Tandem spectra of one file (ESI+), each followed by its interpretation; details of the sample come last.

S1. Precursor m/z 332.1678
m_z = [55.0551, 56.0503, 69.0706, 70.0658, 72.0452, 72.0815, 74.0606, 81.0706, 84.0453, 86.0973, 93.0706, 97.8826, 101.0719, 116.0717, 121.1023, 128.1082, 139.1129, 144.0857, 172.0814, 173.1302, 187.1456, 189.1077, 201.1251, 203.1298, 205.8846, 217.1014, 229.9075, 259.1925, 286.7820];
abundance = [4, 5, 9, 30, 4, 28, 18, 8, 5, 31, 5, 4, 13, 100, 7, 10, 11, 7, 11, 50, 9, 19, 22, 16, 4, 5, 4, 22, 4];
C14H26N3O4S+; most likely C14H25N3O4S as [M+H]+. No structure assigned. This scan alone may not settle the call. Observed at 3.7 min.
Chance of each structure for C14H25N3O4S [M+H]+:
Cys-Ile-Pro, CCC(C)C(NC(=O)C(N)CS)C(=O)N1CCCC1C(=O)O, p=20%
other, p=80%
Peaks:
55.0551: C4H7+
56.0503: C3H6N+
69.0706: C5H9+
70.0658: C4H8N+
72.0452: C3H6NO+
72.0815: C4H10N+
74.0606: C3H8NO+
81.0706: C6H9+
84.0453: C4H6NO+
86.0973: C5H12N+
93.0706: C7H9+
101.0719: C4H9N2O+
116.0717: C5H10NO2+
121.1023: C9H13+
128.1082: C7H14NO+
139.1129: C9H15O+
144.0857: C7H14NS+
172.0814: C8H14NOS+
173.1302: C8H17N2O2+
187.1456: C9H19N2O2+
189.1077: C8H17N2OS+
201.1251: C9H17N2O3+
203.1298: C10H19O4+
217.1014: C9H17N2O2S+

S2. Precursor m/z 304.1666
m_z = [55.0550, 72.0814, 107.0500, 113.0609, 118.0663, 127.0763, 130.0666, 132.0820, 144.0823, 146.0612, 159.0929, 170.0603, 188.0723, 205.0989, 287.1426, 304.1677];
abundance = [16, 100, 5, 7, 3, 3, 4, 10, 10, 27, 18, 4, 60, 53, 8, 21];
Tentatively Val-trp, CC(C)C(N)C(=O)NC(Cc1c[nH]c2ccccc12)C(=O)O or a related isomer (C16H21N3O3, [M+H]+). Observed at 3.8 min.
Chance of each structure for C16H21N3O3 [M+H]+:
Val-trp, CC(C)C(N)C(=O)NC(Cc1c[nH]c2ccccc12)C(=O)O, p=37%
2-(2-aminopentanoylamino)-3-(1H-indol-3-yl)propanoic acid, CCCC(N)C(=O)NC(Cc1c[nH]c2ccccc12)C(=O)O, p=17%
other, p=46%
Peaks:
55.0550: C4H7+
72.0814: C4H10N+
107.0500: C7H7O+
113.0609: C6H9O2+
130.0666: C9H8N+
132.0820: C9H10N+
144.0823: C10H10N+
146.0612: C9H8NO+
159.0929: C10H11N2+
170.0603: C11H8NO+
188.0723: C11H10NO2+
205.0989: C11H13N2O2+ (loss of C5H9NO)
287.1426: C16H19N2O3+ (loss of NH3)
304.1677: C16H22N3O3+ precursor

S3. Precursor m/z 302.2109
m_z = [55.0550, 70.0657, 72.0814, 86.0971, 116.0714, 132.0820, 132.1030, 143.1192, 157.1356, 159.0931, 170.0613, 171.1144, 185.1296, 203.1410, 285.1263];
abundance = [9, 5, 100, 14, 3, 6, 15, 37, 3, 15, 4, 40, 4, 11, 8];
Tentative composition C14H28N3O4+. This scan alone may not settle the call. Observed at 3.9 min.
Peaks:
55.0550: C4H7+
70.0657: C4H8N+
72.0814: C4H10N+
86.0971: C5H12N+
132.0820: C9H10N+
132.1030: C6H14NO2+
143.1192: C7H15N2O+
159.0931: C10H11N2+
171.1144: C8H15N2O2+
203.1410: C9H19N2O3+ (loss of C5H9NO)

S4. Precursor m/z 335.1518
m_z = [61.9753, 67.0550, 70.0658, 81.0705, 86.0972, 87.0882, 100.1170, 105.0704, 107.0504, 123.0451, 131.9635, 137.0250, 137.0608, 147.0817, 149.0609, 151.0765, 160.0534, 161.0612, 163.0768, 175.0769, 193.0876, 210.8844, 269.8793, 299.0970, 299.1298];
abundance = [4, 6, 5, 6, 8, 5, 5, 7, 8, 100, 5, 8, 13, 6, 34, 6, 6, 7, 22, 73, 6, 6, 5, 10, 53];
C18H23O6+; most likely C18H22O6 as [M+H]+. No structure assigned. This scan alone may not settle the call. Observed at 3.7 min.
Peaks:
67.0550: C5H7+
81.0705: C6H9+
105.0704: C8H9+
107.0504: C7H7O+
123.0451: C7H7O2+
137.0250: C7H5O3+
137.0608: C8H9O2+
147.0817: C10H11O+
149.0609: C9H9O2+
151.0765: C9H11O2+
161.0612: C10H9O2+
163.0768: C10H11O2+
175.0769: C11H11O2+
193.0876: C11H13O3+
299.1298: C18H19O4+ (loss of 2 H2O)

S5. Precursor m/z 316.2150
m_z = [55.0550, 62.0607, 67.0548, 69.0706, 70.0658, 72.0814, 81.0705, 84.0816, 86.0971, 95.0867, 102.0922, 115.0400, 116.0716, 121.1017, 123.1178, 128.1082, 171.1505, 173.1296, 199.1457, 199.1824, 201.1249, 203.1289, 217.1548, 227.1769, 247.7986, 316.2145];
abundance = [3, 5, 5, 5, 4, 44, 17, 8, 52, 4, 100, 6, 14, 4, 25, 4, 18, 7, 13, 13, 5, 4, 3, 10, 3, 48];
Tentative composition C16H30NO5+. This scan alone may not settle the call. Observed at 3.6 min.
Peaks:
62.0607: C2H8NO+
67.0548: C5H7+
69.0706: C5H9+
70.0658: C4H8N+
72.0814: C4H10N+
81.0705: C6H9+
84.0816: C5H10N+
86.0971: C5H12N+
102.0922: C5H12NO+
115.0400: C5H7O3+
116.0716: C5H10NO2+
123.1178: C9H15+
128.1082: C7H14NO+
203.1289: C10H19O4+
316.2145: C16H30NO5+ precursor

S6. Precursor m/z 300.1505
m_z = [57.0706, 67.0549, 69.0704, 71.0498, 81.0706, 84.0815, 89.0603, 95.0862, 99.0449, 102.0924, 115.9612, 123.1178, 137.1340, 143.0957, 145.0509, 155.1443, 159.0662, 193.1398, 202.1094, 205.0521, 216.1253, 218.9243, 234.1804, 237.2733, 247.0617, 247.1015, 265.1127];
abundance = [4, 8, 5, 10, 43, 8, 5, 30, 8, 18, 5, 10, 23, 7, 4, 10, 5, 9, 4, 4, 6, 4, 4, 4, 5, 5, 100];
Tentative composition C11H26NO6S+. This scan alone may not settle the call. Observed at 3.8 min.
Peaks:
57.0706: C4H9+
67.0549: C5H7+
69.0704: C5H9+
71.0498: C4H7O+
81.0706: C6H9+
89.0603: C4H9O2+
95.0862: C7H11+
99.0449: C5H7O2+
123.1178: C9H15+
137.1340: C10H17+
145.0509: C6H9O4+
155.1443: C10H19O+
159.0662: C7H11O4+
216.1253: C10H18NO4+ (loss of CH8O2S)
247.1015: C11H19O4S+ (loss of 2 H2O + NH3)
265.1127: C11H21O5S+ (loss of H2O + NH3)

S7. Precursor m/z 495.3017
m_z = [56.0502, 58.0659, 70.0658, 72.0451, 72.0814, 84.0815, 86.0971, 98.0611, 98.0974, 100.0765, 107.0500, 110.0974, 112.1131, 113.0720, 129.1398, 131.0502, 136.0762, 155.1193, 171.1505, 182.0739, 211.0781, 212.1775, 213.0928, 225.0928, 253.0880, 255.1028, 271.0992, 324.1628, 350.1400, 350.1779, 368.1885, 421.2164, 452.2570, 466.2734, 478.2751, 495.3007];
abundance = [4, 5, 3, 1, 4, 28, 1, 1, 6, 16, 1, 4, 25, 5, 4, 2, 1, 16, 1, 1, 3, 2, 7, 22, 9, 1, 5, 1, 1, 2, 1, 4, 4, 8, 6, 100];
C28H39N4O4+; most likely C28H38N4O4 as [M+H]+. No structure assigned. This scan alone may not settle the call. Observed at 3.9 min.
Chance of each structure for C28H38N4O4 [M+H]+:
O=C1CC2NCCCNCCCCN(CCCN1)C(=O)CCc1ccc(O)c(c1)Oc1ccc2cc1 (in silico), p=10%
O=C1CC(c2ccc(O)cc2)NCCCNCCCCN(C(=O)C=Cc2ccc(O)cc2)CCCN1, p=3%
other, p=87%
Peaks:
56.0502: C3H6N+
58.0659: C3H8N+
70.0658: C4H8N+
72.0451: C3H6NO+
72.0814: C4H10N+
84.0815: C5H10N+
86.0971: C5H12N+
98.0611: C5H8NO+
98.0974: C6H12N+
100.0765: C5H10NO+
107.0500: C7H7O+
110.0974: C7H12N+
112.1131: C7H14N+
113.0720: C5H9N2O+
129.1398: C7H17N2+
131.0502: C9H7O+
155.1193: C8H15N2O+
171.1505: C9H19N2O+
211.0781: C14H11O2+
213.0928: C14H13O2+
225.0928: C15H13O2+
253.0880: C16H13O3+
255.1028: C16H15O3+
324.1628: C20H22NO3+
350.1779: C22H24NO3+
368.1885: C22H26NO4+
421.2164: C25H29N2O4+ (loss of C3H10N2)
452.2570: C26H34N3O4+ (loss of C2H5N)
466.2734: C27H36N3O4+ (loss of CH3N)
478.2751: C28H36N3O4+ (loss of NH3)
495.3007: C28H39N4O4+ precursor

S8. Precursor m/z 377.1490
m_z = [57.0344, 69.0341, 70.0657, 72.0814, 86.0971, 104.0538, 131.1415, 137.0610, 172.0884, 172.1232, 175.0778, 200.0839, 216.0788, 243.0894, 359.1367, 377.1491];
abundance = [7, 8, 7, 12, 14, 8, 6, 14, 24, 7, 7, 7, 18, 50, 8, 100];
[M+H]+ of C17H20N4O6; best candidate, uncertain: Riboflavin, Cc1cc2nc3c(=O)[nH]c(=O)nc-3n(CC(O)C(O)C(O)CO)c2cc1C. Observed at 3.9 min.
Chance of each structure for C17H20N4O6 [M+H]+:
Riboflavin, Cc1cc2nc3c(=O)[nH]c(=O)nc-3n(CC(O)C(O)C(O)CO)c2cc1C, p=65%
Cc1cc2nc3[nH]c(=O)n(CC(O)C(O)C(O)CO)c(=O)c3nc2cc1C, p=16%
Cc1cc2nc(-c3nnco3)c(=O)n(CC(O)C(O)C(O)CO)c2cc1C, p=7%
other, p=12%
Peaks:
57.0344: C3H5O+
69.0341: C4H5O+
70.0657: C4H8N+
72.0814: C4H10N+
86.0971: C5H12N+
137.0610: C8H9O2+
359.1367: C17H19N4O5+ (loss of H2O)
377.1491: C17H21N4O6+ precursor

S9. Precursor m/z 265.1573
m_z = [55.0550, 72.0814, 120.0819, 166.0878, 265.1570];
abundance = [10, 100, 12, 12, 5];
Tentative composition C11H25N2O3S+. Observed at 3.7 min.
Peaks:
55.0550: C4H7+
72.0814: C4H10N+
120.0819: C8H10N+
265.1570: C11H25N2O3S+ precursor

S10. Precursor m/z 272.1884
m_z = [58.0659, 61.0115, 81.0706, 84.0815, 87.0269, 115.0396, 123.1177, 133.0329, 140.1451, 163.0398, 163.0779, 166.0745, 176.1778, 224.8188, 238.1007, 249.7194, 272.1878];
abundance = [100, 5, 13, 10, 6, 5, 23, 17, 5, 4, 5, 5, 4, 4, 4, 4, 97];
C14H26NO4+; most likely C14H25NO4 as [M+H]+. No structure assigned. This scan alone may not settle the call. Observed at 3.8 min.
Chance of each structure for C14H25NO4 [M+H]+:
COC(=O)CCC(=O)OC1CC(C)(C)NC(C)(C)C1, p=18%
CC1(C)CC(OC(=O)CCCC(=O)O)CC(C)(C)N1, p=16%
CC(CC(=O)OC1CC(C)(C)NC(C)(C)C1)C(=O)O, p=3%
other, p=63%
Peaks:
58.0659: C3H8N+
81.0706: C6H9+
84.0815: C5H10N+
115.0396: C5H7O3+
123.1177: C9H15+
140.1451: C9H18N+
272.1878: C14H26NO4+ precursor

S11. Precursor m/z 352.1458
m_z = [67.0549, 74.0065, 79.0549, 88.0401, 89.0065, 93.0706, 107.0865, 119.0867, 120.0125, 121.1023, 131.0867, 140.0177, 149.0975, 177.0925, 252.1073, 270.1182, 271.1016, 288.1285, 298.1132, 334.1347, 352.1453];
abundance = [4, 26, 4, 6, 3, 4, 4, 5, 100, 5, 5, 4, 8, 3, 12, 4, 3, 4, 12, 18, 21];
Tentative composition C14H26NO7S+. This scan alone may not settle the call. Observed at 3.8 min.
Peaks:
67.0549: C5H7+
74.0065: C2H4NS+
79.0549: C6H7+
88.0401: C3H6NO2+
93.0706: C7H9+
119.0867: C9H11+
120.0125: C3H6NO2S+
121.1023: C9H13+
131.0867: C10H11+
149.0975: C10H13O+
270.1182: C13H20NO3S+ (loss of CH6O4)
298.1132: C14H20NO4S+ (loss of 3 H2O)
334.1347: C14H24NO6S+ (loss of H2O)
352.1453: C14H26NO7S+ precursor

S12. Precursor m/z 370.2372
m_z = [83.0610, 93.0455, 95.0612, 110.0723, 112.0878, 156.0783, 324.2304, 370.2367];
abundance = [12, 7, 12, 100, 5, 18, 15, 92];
Tentative composition C18H32N3O5+. This scan alone may not settle the call. Observed at 3.8 min.
Peaks:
83.0610: C4H7N2+
93.0455: C5H5N2+
95.0612: C5H7N2+
110.0723: C5H8N3+
112.0878: C5H10N3+
324.2304: C17H30N3O3+ (loss of CH2O2)
370.2367: C18H32N3O5+ precursor

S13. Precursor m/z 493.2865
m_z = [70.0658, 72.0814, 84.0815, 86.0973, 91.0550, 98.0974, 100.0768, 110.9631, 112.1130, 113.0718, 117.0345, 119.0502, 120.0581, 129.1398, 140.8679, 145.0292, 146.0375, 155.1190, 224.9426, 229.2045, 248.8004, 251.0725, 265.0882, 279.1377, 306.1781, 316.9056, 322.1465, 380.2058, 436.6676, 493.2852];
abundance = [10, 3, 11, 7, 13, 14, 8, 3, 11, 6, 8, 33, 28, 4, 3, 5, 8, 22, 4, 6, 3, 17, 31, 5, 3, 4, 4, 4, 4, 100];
C28H37N4O4+; most likely C28H36N4O4 as [M+H]+. No structure assigned. This scan alone may not settle the call. Observed at 3.9 min.
Chance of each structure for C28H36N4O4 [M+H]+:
O=C1C2c3cc(ccc3OC2c2ccc(O)cc2)C2CC(O)=NCCCN1CCCCNCCCN2, p=23%
O=C1CC2NCCCCNCCCN(CCCN1)C(=O)C1c3cc2ccc3OC1c1ccc(O)cc1, p=5%
O=C1CC2NCCCNCCCCN(CCCN1)C(=O)C=Cc1ccc(O)c(c1)Oc1ccc2cc1, p=5%
O=C1CC2NCCCNCCCCN(CCCN1)C(=O)C1c3c(cccc32)OC1c1ccc(O)cc1, p=4%
other, p=63%
Peaks:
70.0658: C4H8N+
72.0814: C4H10N+
84.0815: C5H10N+
86.0973: C5H12N+
91.0550: C7H7+
98.0974: C6H12N+
100.0768: C5H10NO+
112.1130: C7H14N+
113.0718: C5H9N2O+
117.0345: C8H5O+
119.0502: C8H7O+
129.1398: C7H17N2+
145.0292: C9H5O2+
155.1190: C8H15N2O+
229.2045: C11H25N4O+
251.0725: C16H11O3+
265.0882: C17H13O3+
306.1781: C16H24N3O3+
322.1465: C20H20NO3+
380.2058: C27H26NO+
493.2852: C28H37N4O4+ precursor

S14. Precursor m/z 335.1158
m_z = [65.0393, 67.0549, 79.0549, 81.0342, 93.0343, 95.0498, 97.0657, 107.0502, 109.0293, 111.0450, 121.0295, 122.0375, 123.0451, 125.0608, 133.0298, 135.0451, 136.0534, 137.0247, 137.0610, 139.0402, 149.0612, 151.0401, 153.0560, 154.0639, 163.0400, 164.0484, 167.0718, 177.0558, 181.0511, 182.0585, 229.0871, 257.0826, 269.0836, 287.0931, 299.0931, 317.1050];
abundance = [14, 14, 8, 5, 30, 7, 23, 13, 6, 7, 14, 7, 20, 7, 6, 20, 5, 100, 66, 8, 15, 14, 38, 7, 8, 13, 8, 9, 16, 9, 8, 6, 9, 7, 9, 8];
C17H19O7+; most likely C17H18O7 as [M+H]+. No structure assigned. Observed at 3.9 min.
Chance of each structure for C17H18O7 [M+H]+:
COc1cc(CO)ccc1OC(CO)C(=O)c1ccc(O)c(O)c1 (in silico), p=19%
other, p=81%
Peaks:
65.0393: C5H5+
67.0549: C5H7+
79.0549: C6H7+
81.0342: C5H5O+
93.0343: C6H5O+
95.0498: C6H7O+
97.0657: C6H9O+
107.0502: C7H7O+
109.0293: C6H5O2+
111.0450: C6H7O2+
121.0295: C7H5O2+
123.0451: C7H7O2+
125.0608: C7H9O2+
133.0298: C8H5O2+
135.0451: C8H7O2+
137.0247: C7H5O3+
137.0610: C8H9O2+
139.0402: C7H7O3+
149.0612: C9H9O2+
151.0401: C8H7O3+
153.0560: C8H9O3+
163.0400: C9H7O3+
167.0718: C9H11O3+
177.0558: C10H9O3+
181.0511: C9H9O4+
229.0871: C14H13O3+
257.0826: C15H13O4+ (loss of C2H6O3)
269.0836: C16H13O4+ (loss of CH6O3)
287.0931: C16H15O5+ (loss of CH4O2)
299.0931: C17H15O5+ (loss of 2 H2O)
317.1050: C17H17O6+ (loss of H2O)

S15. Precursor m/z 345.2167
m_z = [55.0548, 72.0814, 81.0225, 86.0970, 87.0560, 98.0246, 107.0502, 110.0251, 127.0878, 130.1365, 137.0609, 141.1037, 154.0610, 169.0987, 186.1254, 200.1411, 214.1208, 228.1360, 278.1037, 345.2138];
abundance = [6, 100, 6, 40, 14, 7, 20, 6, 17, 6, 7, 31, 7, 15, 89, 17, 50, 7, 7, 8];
C15H29N4O5+; most likely C15H28N4O5 as [M+H]+. No structure assigned. This scan alone may not settle the call. Observed at 3.7 min.
Chance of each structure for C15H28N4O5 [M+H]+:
Val-Asn-Ile, CCC(C)C(NC(=O)C(CC(N)=O)NC(=O)C(N)C(C)C)C(=O)O, p=14%
Val-Asn-Leu, CC(C)CC(NC(=O)C(CC(N)=O)NC(=O)C(N)C(C)C)C(=O)O, p=12%
other, p=74%
Peaks:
55.0548: C4H7+
72.0814: C4H10N+
86.0970: C5H12N+
87.0560: C3H7N2O+
98.0246: C4H4NO2+
107.0502: C7H7O+
110.0251: C5H4NO2+
127.0878: C6H11N2O+
137.0609: C8H9O2+
141.1037: C7H13N2O+
154.0610: C6H8N3O2+
169.0987: C8H13N2O2+
228.1360: C10H18N3O3+
345.2138: C15H29N4O5+ precursor

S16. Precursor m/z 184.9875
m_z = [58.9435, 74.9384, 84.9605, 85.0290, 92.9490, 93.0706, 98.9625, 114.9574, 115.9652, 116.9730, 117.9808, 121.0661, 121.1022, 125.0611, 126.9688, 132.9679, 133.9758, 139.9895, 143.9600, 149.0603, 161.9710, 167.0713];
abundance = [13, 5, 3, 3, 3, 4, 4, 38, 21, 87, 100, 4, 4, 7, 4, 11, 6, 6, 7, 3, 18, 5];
Likely inorganic or metal-containing ion. Observed at 3.8 min.

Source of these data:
Species: Mus musculus
Instrument: Q Exactive
Project: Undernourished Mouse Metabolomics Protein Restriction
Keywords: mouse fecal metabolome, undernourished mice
